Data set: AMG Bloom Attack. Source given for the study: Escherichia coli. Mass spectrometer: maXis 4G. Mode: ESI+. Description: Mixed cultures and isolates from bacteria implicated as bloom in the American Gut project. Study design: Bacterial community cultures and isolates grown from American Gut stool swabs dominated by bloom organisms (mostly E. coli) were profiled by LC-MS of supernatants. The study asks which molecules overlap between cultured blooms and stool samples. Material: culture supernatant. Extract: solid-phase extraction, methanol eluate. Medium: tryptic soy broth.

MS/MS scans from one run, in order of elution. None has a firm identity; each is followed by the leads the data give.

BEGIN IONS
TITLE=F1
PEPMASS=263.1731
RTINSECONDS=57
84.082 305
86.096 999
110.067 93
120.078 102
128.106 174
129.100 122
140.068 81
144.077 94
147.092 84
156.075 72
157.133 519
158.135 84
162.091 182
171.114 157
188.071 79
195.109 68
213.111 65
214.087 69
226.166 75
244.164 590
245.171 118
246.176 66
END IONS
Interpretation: Ion formula probably C15H23N2O2+. This scan alone may not settle the call.
Peaks: 84.082 = C5H10N+ | 86.096 = C5H12N+ | 128.106 = C7H14NO+ | 129.100 = C6H13N2O+ | 147.092 = C9H11N2+ | 157.133 = C8H17N2O+ | 162.091 = C10H12NO+ | 171.114 = C8H15N2O2+

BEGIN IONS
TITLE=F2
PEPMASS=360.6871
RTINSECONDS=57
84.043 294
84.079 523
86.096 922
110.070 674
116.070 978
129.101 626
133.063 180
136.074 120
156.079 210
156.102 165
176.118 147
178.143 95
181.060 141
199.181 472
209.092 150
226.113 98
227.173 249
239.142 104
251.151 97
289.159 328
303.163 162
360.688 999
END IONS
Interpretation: Fragments with one fitting formula: 116.070 C5H10NO2+, 86.096 C5H12N+.

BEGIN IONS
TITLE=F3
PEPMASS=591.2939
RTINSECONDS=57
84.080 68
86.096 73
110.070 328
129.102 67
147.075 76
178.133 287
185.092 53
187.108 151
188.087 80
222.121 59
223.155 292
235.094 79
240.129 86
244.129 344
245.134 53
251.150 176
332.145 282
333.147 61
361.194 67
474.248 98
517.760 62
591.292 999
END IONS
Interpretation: Fragments with one fitting formula: 147.075 C5H11N2O3+, 86.096 C5H12N+, 84.080 C5H10N+.

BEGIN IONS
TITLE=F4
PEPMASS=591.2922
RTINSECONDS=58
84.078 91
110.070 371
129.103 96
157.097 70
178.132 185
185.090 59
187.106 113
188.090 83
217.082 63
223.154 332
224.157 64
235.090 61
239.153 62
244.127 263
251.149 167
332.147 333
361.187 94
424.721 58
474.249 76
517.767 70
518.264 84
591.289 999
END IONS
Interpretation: Fragments with one fitting formula: 129.103 C6H13N2O+.

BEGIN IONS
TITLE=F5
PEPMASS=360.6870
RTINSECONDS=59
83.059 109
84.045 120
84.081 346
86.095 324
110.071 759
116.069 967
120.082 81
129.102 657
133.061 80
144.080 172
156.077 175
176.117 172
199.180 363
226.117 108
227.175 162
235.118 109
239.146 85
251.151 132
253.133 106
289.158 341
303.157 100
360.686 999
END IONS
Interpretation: Fragments with one fitting formula: 116.069 C5H10NO2+, 86.095 C5H12N+, 84.081 C5H10N+, 84.045 C4H6NO+.

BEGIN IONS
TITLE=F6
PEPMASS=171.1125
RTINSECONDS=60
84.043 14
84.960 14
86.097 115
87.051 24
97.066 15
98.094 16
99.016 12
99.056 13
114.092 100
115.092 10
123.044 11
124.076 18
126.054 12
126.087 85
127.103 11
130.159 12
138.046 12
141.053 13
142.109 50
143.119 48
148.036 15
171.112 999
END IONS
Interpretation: Likely formula C8H14N2O2 ([M+H]+, ion C8H15N2O2+). This scan alone may not settle the call.
Peaks: 84.043 = C4H6NO+ | 86.097 = C5H12N+ | 99.056 = C4H7N2O+ | 114.092 = C6H12NO+ | 124.076 = C7H10NO+ | 126.054 = C6H8NO2+ | 143.119 = C7H15N2O+ | 171.112 = C8H15N2O2+ (precursor)

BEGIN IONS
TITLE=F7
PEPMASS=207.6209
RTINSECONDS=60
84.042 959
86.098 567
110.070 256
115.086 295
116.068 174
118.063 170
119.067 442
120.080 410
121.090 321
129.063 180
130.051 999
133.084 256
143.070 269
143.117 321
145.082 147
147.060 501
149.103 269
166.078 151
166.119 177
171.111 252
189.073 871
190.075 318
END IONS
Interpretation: No confident match or formula.

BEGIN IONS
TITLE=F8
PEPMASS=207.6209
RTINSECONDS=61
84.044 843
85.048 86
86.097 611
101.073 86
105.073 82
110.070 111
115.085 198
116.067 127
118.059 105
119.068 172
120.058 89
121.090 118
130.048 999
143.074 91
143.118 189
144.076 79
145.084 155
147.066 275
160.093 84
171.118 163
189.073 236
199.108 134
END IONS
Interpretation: No annotation.

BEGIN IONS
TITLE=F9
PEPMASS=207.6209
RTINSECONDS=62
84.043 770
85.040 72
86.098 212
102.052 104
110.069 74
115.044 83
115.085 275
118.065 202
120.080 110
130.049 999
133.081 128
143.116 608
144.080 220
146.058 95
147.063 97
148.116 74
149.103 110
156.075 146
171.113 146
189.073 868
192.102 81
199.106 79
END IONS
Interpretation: Unknown.

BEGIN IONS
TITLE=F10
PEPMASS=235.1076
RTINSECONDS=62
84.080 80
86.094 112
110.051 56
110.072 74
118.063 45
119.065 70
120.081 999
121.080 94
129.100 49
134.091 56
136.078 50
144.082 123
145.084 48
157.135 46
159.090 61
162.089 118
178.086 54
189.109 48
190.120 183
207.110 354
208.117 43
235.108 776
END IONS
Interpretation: Likely formula C12H14N2O3 ([M+H]+, ion C12H15N2O3+). Likely class: Carboxylic acids and derivatives.
Peaks: 84.080 = C5H10N+ | 120.081 = C8H10N+ | 144.082 = C10H10N+ | 159.090 = C10H11N2+ | 178.086 = C10H12NO2+ | 207.110 = C11H15N2O2+ | 235.108 = C12H15N2O3+ (precursor)

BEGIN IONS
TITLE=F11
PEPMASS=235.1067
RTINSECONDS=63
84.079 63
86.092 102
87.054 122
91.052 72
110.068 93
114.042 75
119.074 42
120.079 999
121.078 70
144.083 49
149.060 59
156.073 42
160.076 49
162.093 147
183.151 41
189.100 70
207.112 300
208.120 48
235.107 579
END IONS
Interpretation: [M+H]+ of C12H14N2O3; probably CYCLO(-PHE-SER), O=C1NC(Cc2ccccc2)C(=O)NC1CO or a near isomer. Likely class: Carboxylic acids and derivatives.
Possible structures for C12H14N2O3 [M+H]+ (probability): CYCLO(-PHE-SER), O=C1NC(Cc2ccccc2)C(=O)NC1CO: 0.71 | something else: 0.29
Peaks: 87.054 = C3H7N2O+ | 120.079 = C8H10N+ | 149.060 = C9H9O2+ | 160.076 = C10H10NO+ | 189.100 = C11H13N2O+ | 207.112 = C11H15N2O2+ | 235.107 = C12H15N2O3+ (precursor)

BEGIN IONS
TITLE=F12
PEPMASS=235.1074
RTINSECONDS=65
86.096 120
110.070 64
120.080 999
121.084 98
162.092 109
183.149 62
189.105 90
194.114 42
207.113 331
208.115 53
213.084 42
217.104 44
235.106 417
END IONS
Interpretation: [M+H]+ of C12H14N2O3; probably CYCLO(-PHE-SER), O=C1NC(Cc2ccccc2)C(=O)NC1CO or a near isomer. Likely class: Carboxylic acids and derivatives.
Possible structures for C12H14N2O3 [M+H]+ (probability): CYCLO(-PHE-SER), O=C1NC(Cc2ccccc2)C(=O)NC1CO: 0.70 | something else: 0.30
Peaks: 120.080 = C8H10N+ | 162.092 = C10H12NO+ | 207.113 = C11H15N2O2+ | 235.106 = C12H15N2O3+ (precursor)

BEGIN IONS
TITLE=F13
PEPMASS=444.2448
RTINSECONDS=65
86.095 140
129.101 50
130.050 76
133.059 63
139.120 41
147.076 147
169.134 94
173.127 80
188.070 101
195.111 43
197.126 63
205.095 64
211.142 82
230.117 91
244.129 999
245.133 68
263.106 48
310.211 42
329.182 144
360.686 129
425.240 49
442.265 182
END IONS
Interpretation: Likely formula C19H33N5O7 ([M+H]+, ion C19H34N5O7+).
Peaks: 86.095 = C5H12N+ | 129.101 = C6H13N2O+ | 130.050 = C5H8NO3+ | 147.076 = C5H11N2O3+ | 169.134 = C9H17N2O+ | 173.127 = C8H17N2O2+ | 188.070 = C11H10NO2+ | 230.117 = C14H16NO2+ | 244.129 = C10H18N3O4+ | 310.211 = C16H28N3O3+ | 329.182 = C14H25N4O5+

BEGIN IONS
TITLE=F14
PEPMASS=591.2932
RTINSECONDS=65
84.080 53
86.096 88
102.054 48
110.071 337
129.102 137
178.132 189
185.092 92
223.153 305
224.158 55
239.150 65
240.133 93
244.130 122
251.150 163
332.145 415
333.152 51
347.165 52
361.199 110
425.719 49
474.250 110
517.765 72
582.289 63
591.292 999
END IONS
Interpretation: Fragments with one fitting formula: 102.054 C4H8NO2+, 86.096 C5H12N+, 84.080 C5H10N+.

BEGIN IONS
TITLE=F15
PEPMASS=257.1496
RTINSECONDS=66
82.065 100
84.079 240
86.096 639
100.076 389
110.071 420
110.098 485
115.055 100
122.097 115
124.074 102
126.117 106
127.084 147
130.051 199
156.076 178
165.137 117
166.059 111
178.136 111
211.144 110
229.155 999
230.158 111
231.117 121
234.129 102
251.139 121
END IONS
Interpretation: Ion formula probably C12H21N2O4+.
Peaks: 82.065 = C5H8N+ | 84.079 = C5H10N+ | 86.096 = C5H12N+ | 100.076 = C5H10NO+ | 110.098 = C7H12N+ | 115.055 = C9H7+ | 122.097 = C8H12N+ | 124.074 = C7H10NO+ | 130.051 = C5H8NO3+ | 165.137 = C10H17N2+ | 211.144 = C11H19N2O2+ | 229.155 = C11H21N2O3+
